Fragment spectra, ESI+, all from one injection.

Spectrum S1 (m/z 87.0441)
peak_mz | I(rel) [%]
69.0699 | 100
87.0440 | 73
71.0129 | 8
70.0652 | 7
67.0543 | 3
Ion formula probably C4H7O2+. Another ion of the same compound would help confirm this. Retention time: 7.4 min.

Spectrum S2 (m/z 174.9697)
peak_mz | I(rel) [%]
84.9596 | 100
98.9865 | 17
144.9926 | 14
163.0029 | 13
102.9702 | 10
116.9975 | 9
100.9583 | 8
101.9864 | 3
Likely inorganic or metal-containing ion. Estimated probability 0.80. Retention time: 7.7 min.

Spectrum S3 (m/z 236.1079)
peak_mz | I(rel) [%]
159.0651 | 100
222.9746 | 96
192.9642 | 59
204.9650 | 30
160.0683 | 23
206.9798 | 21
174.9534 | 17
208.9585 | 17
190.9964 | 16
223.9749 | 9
Unassigned. Retention time: 7.5 min.

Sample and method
Source: Mus musculus
Acquired on: Q Exactive HF
Material: pancreatic islets
Title: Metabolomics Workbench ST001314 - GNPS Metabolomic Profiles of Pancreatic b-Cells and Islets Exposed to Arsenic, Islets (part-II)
